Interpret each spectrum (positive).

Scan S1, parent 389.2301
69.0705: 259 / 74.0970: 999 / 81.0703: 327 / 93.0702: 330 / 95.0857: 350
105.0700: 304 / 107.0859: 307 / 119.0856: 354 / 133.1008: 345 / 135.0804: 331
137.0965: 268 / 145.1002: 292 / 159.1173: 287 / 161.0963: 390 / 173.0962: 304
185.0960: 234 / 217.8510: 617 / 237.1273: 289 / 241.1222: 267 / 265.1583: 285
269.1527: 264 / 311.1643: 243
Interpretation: By mass alone: 173.0962 C12H13O+, 159.1173 C12H15+, 137.0965 C9H13O+, 135.0804 C9H11O+, 119.0856 C9H11+, 107.0859 C8H11+, 105.0700 C8H9+, 95.0857 C7H11+, 93.0702 C7H9+, 81.0703 C6H9+, 74.0970 C4H12N+, 69.0705 C5H9+. Formula: undetermined. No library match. It comes off at 8.4 min.

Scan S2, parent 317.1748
81.0705: 332 [C6H9+] / 95.0860: 293 [C7H11+] / 105.0703: 291 [C8H9+] / 107.0856: 327 [C8H11+] / 131.0859: 287 [C10H11+]
145.1008: 354 [C11H13+] / 157.1013: 307 [C12H13+] / 161.0958: 314 [C11H13O+] / 169.1016: 376 [C13H13+] / 171.1166: 333 [C13H15+]
173.0962: 319 [C12H13O+] / 183.1169: 463 [C14H15+] / 197.1320: 387 / 215.1062: 282 / 225.1277: 288 [C16H17O+ (C3H8O3 lost)]
229.1221: 344 [C15H17O2+ (C4H8O2 lost)] / 243.1384: 335 [C16H19O2+ (C3H6O2 lost)] / 257.1260: 746 / 257.1547: 467 [C17H21O2+ (C2H4O2 lost)] / 271.1699: 360 [C18H23O2+ (CH2O2 lost)]
299.1638: 315 / 317.1748: 999 [C19H25O4+ precursor]
Interpretation: Ion formula C19H25O4+; adduct and structure open. It comes off at 7.5 min.

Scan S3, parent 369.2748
56.0501: 29 / 69.0703: 38 / 74.0970: 45 [C4H12N+] / 81.0702: 38 / 95.0859: 180 [C7H11+]
97.0649: 25 / 97.1016: 111 [C7H13+] / 105.0701: 29 / 107.0856: 37 / 109.0650: 31
119.0856: 32 / 123.0807: 50 [C8H11O+] / 135.0805: 24 / 135.1168: 46 [C10H15+] / 139.1231: 24
140.1070: 999 [C8H14NO+] / 157.1016: 25 / 157.1336: 828 [C8H17N2O+] / 161.0957: 30 / 198.1488: 28
231.1008: 25 / 319.2386: 27
Interpretation: Ion C20H37N2O4+, likely [M+H]+ of C20H36N2O4; structure open. It comes off at 7.8 min.
Chance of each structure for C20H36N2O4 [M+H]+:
- NC(=O)C1CCC(CNC(=O)CCCCCCCCCCC(=O)O)CC1: 0.20
- not listed: 0.80

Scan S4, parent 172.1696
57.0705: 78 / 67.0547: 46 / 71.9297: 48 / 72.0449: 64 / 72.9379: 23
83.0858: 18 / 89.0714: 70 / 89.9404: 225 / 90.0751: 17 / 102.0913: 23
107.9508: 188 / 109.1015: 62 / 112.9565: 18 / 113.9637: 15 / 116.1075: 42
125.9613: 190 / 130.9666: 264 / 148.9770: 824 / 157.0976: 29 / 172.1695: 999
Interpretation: Best ion formula, uncertain: C10H22NO+. Much of the strong signal is not assigned to this ion. It comes off at 8.0 min.

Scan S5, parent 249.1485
95.0860: 430 [C7H11+] / 105.0704: 414 [C8H9+] / 119.0858: 746 [C9H11+] / 131.0858: 340 [C10H11+] / 133.0650: 362 [C9H9O+]
133.1012: 567 [C10H13+] / 143.0858: 397 [C11H11+] / 145.1015: 411 [C11H13+] / 147.0805: 440 [C10H11O+] / 147.1171: 545 [C11H15+]
157.1014: 425 [C12H13+ (C3H8O3 lost)] / 161.0960: 604 [C11H13O+ (C4H8O2 lost)] / 161.1323: 350 [C12H17+ (C3H4O3 lost)] / 171.1170: 343 [C13H15+ (C2H6O3 lost)] / 175.0751: 463 [C11H11O2+ (C4H10O lost)]
175.1120: 641 [C12H15O+ (C3H6O2 lost)] / 175.1482: 481 [C13H19+ (C2H2O3 lost)] / 189.0912: 676 [C12H13O2+ (C3H8O lost)] / 189.1274: 769 [C13H17O+ (C2H4O2 lost)] / 203.1430: 999 [C14H19O+ (CH2O2 lost)]
231.1381: 454 [C15H19O2+ (H2O lost)] / 249.1480: 787 [C15H21O3+ precursor]
Interpretation: Ion C15H21O3+, likely [M+H]+ of C15H20O3; structure open. It comes off at 7.3 min.

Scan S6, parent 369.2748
56.0502: 55 [C3H6N+] / 67.0549: 28 / 69.0706: 47 [C5H9+] / 81.0705: 25 / 93.0703: 21
95.0861: 34 / 97.1018: 14 / 107.0859: 18 / 109.1015: 81 [C8H13+] / 111.1171: 23
119.0859: 27 / 121.1014: 36 / 136.1126: 16 / 137.0960: 34 / 139.1118: 33
153.1386: 21 / 154.1227: 999 [C9H16NO+] / 171.1493: 509 [C9H19N2O+] / 184.1332: 19 / 210.1853: 226 [C13H24NO+]
227.2119: 37 / 319.2386: 17
Interpretation: Ion C20H37N2O4+, likely [M+H]+ of C20H36N2O4; structure open. It comes off at 7.6 min.
Chance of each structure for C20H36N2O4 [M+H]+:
- NCC1(CC(=O)OCCOC(=O)CC2(CN)CCCCC2)CCCCC1: 0.21
- NC(=O)CC1(CNC(=O)CCCCCCCCCC(=O)O)CCCCC1 (in silico): 0.04
- not listed: 0.75

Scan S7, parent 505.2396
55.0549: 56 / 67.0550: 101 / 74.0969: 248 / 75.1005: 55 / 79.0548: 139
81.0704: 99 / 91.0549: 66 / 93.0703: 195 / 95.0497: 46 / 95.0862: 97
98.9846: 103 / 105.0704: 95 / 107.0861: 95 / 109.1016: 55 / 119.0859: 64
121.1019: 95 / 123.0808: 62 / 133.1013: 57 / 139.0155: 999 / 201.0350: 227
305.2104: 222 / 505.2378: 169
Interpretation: By mass alone: 133.1013 C10H13+, 123.0808 C8H11O+, 121.1019 C9H13+, 119.0859 C9H11+, 109.1016 C8H13+, 107.0861 C8H11+, 105.0704 C8H9+, 95.0862 C7H11+, 93.0703 C7H9+, 91.0549 C7H7+, 81.0704 C6H9+, 79.0548 C6H7+, 74.0969 C4H12N+. Formula: undetermined. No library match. It comes off at 7.9 min.

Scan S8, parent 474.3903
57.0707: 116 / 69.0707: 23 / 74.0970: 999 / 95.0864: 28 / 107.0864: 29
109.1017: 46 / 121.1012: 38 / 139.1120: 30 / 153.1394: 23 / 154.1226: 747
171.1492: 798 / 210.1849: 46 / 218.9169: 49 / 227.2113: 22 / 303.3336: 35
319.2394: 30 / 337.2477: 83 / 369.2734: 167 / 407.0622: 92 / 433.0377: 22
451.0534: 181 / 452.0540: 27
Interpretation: By mass alone: 171.1492 C9H19N2O+, 154.1226 C9H16NO+, 74.0970 C4H12N+. Candidate ion formulas, none certain: C25H52N3O5+ (score 0.41, explains 52%). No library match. It comes off at 7.6 min.

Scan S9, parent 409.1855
57.0707: 165 [C4H9+] / 74.0972: 353 / 81.0706: 165 [C6H9+] / 93.0703: 170 [C7H9+] / 95.0862: 207 [C7H11+]
107.0859: 165 [C8H11+] / 109.0653: 245 [C7H9O+] / 119.0856: 175 [C9H11+] / 123.0811: 211 [C8H11O+] / 125.0600: 168 [C7H9O2+]
135.0806: 180 [C9H11O+] / 145.1013: 166 [C11H13+] / 157.1017: 168 [C12H13+] / 187.1123: 196 [C13H15O+] / 189.0913: 176 [C12H13O2+]
194.1153: 999 / 201.0918: 175 [C13H13O2+] / 203.1069: 163 [C13H15O2+] / 215.1071: 229 [C14H15O2+] / 238.1420: 216
243.1376: 199 / 409.1898: 336 [C21H29O8+ precursor]
Interpretation: Best ion formula, uncertain: C21H29O8+. It comes off at 6.7 min.

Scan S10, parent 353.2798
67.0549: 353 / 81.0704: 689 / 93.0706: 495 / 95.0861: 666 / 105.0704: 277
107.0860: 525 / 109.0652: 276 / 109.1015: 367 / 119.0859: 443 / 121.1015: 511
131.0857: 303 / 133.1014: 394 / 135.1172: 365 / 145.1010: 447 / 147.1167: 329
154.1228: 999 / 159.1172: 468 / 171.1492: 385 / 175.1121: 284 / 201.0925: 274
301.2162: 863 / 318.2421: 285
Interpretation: By mass alone: 154.1228 C9H16NO+, 135.1172 C10H15+, 133.1014 C10H13+, 131.0857 C10H11+, 121.1015 C9H13+, 119.0859 C9H11+, 109.1015 C8H13+, 109.0652 C7H9O+, 107.0860 C8H11+, 105.0704 C8H9+, 95.0861 C7H11+, 93.0706 C7H9+, 81.0704 C6H9+, 67.0549 C5H7+. Candidate ion formulas, none certain: C20H37N2O3+ (score 0.46, explains 75%). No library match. It comes off at 7.6 min.

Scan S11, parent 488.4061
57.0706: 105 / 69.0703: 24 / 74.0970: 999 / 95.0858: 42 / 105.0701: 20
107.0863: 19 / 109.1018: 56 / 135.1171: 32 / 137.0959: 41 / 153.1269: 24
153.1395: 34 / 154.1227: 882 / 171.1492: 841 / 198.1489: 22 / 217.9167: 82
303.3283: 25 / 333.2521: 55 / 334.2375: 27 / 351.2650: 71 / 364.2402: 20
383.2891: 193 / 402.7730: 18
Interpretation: By mass alone: 171.1492 C9H19N2O+, 154.1227 C9H16NO+, 109.1018 C8H13+, 74.0970 C4H12N+. Candidate ion formulas, none certain: C26H54N3O5+ (score 0.44, explains 69%). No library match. It comes off at 8.3 min.

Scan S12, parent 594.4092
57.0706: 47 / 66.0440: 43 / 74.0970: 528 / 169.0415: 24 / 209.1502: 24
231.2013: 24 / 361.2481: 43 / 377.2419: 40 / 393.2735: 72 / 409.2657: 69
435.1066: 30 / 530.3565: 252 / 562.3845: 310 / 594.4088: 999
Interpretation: Precursor loses CH4O to 562.3845. By mass alone: 74.0970 C4H12N+. Formula: undetermined. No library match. It comes off at 8.2 min.

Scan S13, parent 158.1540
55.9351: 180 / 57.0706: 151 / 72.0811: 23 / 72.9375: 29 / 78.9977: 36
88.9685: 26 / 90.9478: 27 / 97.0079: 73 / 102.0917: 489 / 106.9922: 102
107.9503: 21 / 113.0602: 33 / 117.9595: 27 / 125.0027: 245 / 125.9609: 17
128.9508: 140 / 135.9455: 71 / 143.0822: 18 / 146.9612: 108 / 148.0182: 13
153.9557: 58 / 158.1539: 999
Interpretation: Ion C9H20NO+, likely [M+H]+ of C9H19NO; structure open. It comes off at 7.5 min.

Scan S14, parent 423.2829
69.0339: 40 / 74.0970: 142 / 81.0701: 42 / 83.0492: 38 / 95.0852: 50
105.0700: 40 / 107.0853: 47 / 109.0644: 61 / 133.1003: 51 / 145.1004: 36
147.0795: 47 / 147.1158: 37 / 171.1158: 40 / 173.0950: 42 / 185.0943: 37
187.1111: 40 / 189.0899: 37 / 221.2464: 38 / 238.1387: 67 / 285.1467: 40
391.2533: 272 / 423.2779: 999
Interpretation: By mass alone: 105.0700 C8H9+, 83.0492 C5H7O+, 81.0701 C6H9+, 74.0970 C4H12N+, 69.0339 C4H5O+. Formula: undetermined. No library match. It comes off at 7.6 min.

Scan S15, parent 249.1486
81.0705: 296 [C6H9+] / 105.0703: 425 [C8H9+] / 107.0859: 265 [C8H11+] / 119.0857: 562 [C9H11+] / 133.1015: 513 [C10H13+]
143.0855: 335 [C11H11+] / 145.1011: 322 [C11H13+] / 147.0806: 484 [C10H11O+] / 147.1169: 440 [C11H15+] / 157.1012: 272 [C12H13+ (C3H8O3 lost)]
161.0962: 668 [C11H13O+ (C4H8O2 lost)] / 161.1326: 438 [C12H17+ (C3H4O3 lost)] / 171.1170: 306 [C13H15+ (C2H6O3 lost)] / 175.0756: 469 [C11H11O2+ (C4H10O lost)] / 175.1120: 502 [C12H15O+ (C3H6O2 lost)]
189.0910: 703 [C12H13O2+ (C3H8O lost)] / 189.1273: 743 [C13H17O+ (C2H4O2 lost)] / 203.1076: 322 [C13H15O2+ (C2H6O lost)] / 203.1431: 619 [C14H19O+ (CH2O2 lost)] / 231.1013: 240
231.1380: 431 [C15H19O2+ (H2O lost)] / 249.1485: 999 [C15H21O3+ precursor]
Interpretation: Ion C15H21O3+, likely [M+H]+ of C15H20O3; structure open. It comes off at 6.7 min.

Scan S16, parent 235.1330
105.0703: 505 [C8H9+] / 107.0859: 310 [C8H11+] / 119.0857: 653 [C9H11+] / 129.0704: 259 [C10H9+] / 133.0647: 339 [C9H9O+]
133.1013: 689 [C10H13+] / 147.0804: 728 [C10H11O+ (C4H8O2 lost)] / 147.1167: 539 [C11H15+ (C3H4O3 lost)] / 157.1012: 330 [C12H13+ (C2H6O3 lost)] / 161.0601: 417 [C10H9O2+ (C4H10O lost)]
161.0961: 694 [C11H13O+ (C3H6O2 lost)] / 161.1320: 377 [C12H17+ (C2H2O3 lost)] / 175.0755: 851 [C11H11O2+ (C3H8O lost)] / 175.1118: 999 [C12H15O+ (C2H4O2 lost)] / 175.1476: 306
185.0599: 238 / 189.0911: 259 [C12H13O2+ (C2H6O lost)] / 189.1275: 457 [C13H17O+ (CH2O2 lost)] / 203.0708: 275 / 203.1066: 268 [C13H15O2+ (CH4O lost)]
217.1222: 452 [C14H17O2+ (H2O lost)] / 235.1324: 971 [C14H19O3+ precursor]
Interpretation: Ion C14H19O3+, likely [M+H]+ of C14H18O3; structure open. It comes off at 6.9 min.

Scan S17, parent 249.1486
59.0498: 999 [C3H7O+] / 93.0703: 260 [C7H9+] / 105.0704: 374 [C8H9+] / 107.0860: 339 [C8H11+] / 119.0857: 609 [C9H11+]
133.1014: 530 [C10H13+] / 143.0855: 336 [C11H11+] / 145.1012: 309 [C11H13+] / 147.0800: 353 [C10H11O+] / 147.1168: 386 [C11H15+]
157.1012: 435 [C12H13+ (C3H8O3 lost)] / 161.0962: 649 [C11H13O+ (C4H8O2 lost)] / 161.1327: 355 [C12H17+ (C3H4O3 lost)] / 171.1168: 295 [C13H15+ (C2H6O3 lost)] / 175.0758: 389 [C11H11O2+ (C4H10O lost)]
175.1119: 711 [C12H15O+ (C3H6O2 lost)] / 189.0912: 805 [C12H13O2+ (C3H8O lost)] / 189.1276: 772 [C13H17O+ (C2H4O2 lost)] / 203.1068: 304 [C13H15O2+ (C2H6O lost)] / 203.1429: 403 [C14H19O+ (CH2O2 lost)]
231.1385: 310 [C15H19O2+ (H2O lost)] / 249.1487: 864 [C15H21O3+ precursor]
Interpretation: Ion C15H21O3+, likely [M+H]+ of C15H20O3; structure open. It comes off at 7.2 min.

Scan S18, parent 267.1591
93.0706: 328 [C7H9+] / 95.0860: 303 [C7H11+] / 97.0651: 433 [C6H9O+] / 105.0701: 291 [C8H9+] / 119.0857: 421 [C9H11+]
123.0807: 323 [C8H11O+] / 133.1012: 393 [C10H13+] / 147.0804: 501 [C10H11O+] / 147.1168: 289 [C11H15+] / 151.0750: 322 [C9H11O2+]
161.0963: 513 [C11H13O+] / 165.0910: 329 [C10H13O2+] / 175.0756: 412 / 175.1113: 377 [C12H15O+ (C3H8O3 lost)] / 189.0909: 338 [C12H13O2+ (C3H10O2 lost)]
189.1271: 431 [C13H17O+ (C2H6O3 lost)] / 193.0850: 354 / 193.1216: 459 / 207.1002: 614 / 207.1374: 999
217.1224: 560 [C14H17O2+ (CH6O2 lost)] / 235.1331: 699 [C14H19O3+ (CH4O lost)]
Interpretation: Ion formula C15H23O4+; adduct and structure open. It comes off at 6.9 min.

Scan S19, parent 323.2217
67.0549: 222 [C5H7+] / 79.0550: 236 [C6H7+] / 81.0705: 293 [C6H9+] / 91.0546: 214 [C7H7+] / 93.0703: 364 [C7H9+]
95.0860: 318 [C7H11+] / 105.0703: 306 [C8H9+] / 107.0861: 349 [C8H11+] / 109.1013: 214 [C8H13+] / 119.0857: 481 [C9H11+]
121.1016: 376 [C9H13+] / 133.1014: 524 [C10H13+] / 135.1169: 244 [C10H15+] / 145.1015: 241 [C11H13+] / 147.1168: 560 [C11H15+]
157.1010: 410 [C12H13+] / 161.1327: 205 [C12H17+] / 171.1169: 409 [C13H15+] / 189.1638: 999 [C14H21+] / 203.1803: 247 [C15H23+]
213.1640: 628 [C16H21+] / 231.1744: 713 [C16H23O+ (C3H8O3 lost)]
Interpretation: Probably MG 16:4, C19H30O4, as [M+H]+. It comes off at 8.6 min.

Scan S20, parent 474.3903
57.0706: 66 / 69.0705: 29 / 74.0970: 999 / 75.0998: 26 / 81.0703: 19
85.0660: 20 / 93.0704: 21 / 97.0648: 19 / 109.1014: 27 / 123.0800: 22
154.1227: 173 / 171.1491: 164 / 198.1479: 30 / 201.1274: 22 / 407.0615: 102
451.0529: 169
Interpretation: By mass alone: 154.1227 C9H16NO+, 74.0970 C4H12N+. Candidate ion formulas, none certain: C25H52N3O5+ (score 0.38, explains 53%). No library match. It comes off at 7.4 min.

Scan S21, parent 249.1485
105.0702: 374 [C8H9+] / 107.0858: 330 [C8H11+] / 119.0859: 645 [C9H11+] / 121.1013: 320 [C9H13+] / 133.1014: 489 [C10H13+]
143.0856: 317 [C11H11+] / 145.1013: 441 [C11H13+] / 147.0806: 497 [C10H11O+] / 147.1169: 486 [C11H15+] / 157.1010: 328 [C12H13+ (C3H8O3 lost)]
161.0963: 709 [C11H13O+ (C4H8O2 lost)] / 161.1322: 408 [C12H17+ (C3H4O3 lost)] / 171.1170: 453 [C13H15+ (C2H6O3 lost)] / 175.0757: 544 [C11H11O2+ (C4H10O lost)] / 175.1119: 616 [C12H15O+ (C3H6O2 lost)]
175.1484: 278 [C13H19+ (C2H2O3 lost)] / 189.0912: 696 [C12H13O2+ (C3H8O lost)] / 189.1273: 882 [C13H17O+ (C2H4O2 lost)] / 203.1434: 514 [C14H19O+ (CH2O2 lost)] / 217.1220: 343 [C14H17O2+ (CH4O lost)]
231.1379: 453 [C15H19O2+ (H2O lost)] / 249.1489: 999 [C15H21O3+ precursor]
Interpretation: Ion C15H21O3+, likely [M+H]+ of C15H20O3; structure open. It comes off at 7.0 min.

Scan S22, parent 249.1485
93.0706: 113 [C7H9+] / 105.0700: 158 [C8H9+] / 119.0856: 224 [C9H11+] / 133.1009: 200 [C10H13+] / 143.0855: 132 [C11H11+]
145.1016: 131 [C11H13+] / 147.0805: 200 [C10H11O+] / 147.1167: 186 [C11H15+] / 161.0961: 236 [C11H13O+ (C4H8O2 lost)] / 171.1167: 136 [C13H15+ (C2H6O3 lost)]
175.0755: 206 [C11H11O2+ (C4H10O lost)] / 175.1119: 297 [C12H15O+ (C3H6O2 lost)] / 175.1476: 177 / 189.0908: 393 [C12H13O2+ (C3H8O lost)] / 189.1273: 268 [C13H17O+ (C2H4O2 lost)]
203.1072: 118 [C13H15O2+ (C2H6O lost)] / 203.1430: 178 [C14H19O+ (CH2O2 lost)] / 207.1379: 999 [C13H19O2+ (C2H2O lost)] / 217.0859: 127 / 217.1224: 125 [C14H17O2+ (CH4O lost)]
231.1376: 157 / 249.1491: 365 [C15H21O3+ precursor]
Interpretation: Ion C15H21O3+, likely [M+H]+ of C15H20O3; structure open. It comes off at 7.6 min.

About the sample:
Source given for the study: environmental samples
Mass spectrometer: Q Exactive HF
Preparation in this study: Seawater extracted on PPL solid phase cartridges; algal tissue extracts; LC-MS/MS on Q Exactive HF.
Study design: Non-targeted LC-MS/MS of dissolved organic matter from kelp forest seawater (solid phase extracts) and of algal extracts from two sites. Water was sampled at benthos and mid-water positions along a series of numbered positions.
Sample metadata: material: seawater dissolved organic matter; setting: kelp forest site 1; extract: PPL solid phase extraction; water position: Benthos
Title: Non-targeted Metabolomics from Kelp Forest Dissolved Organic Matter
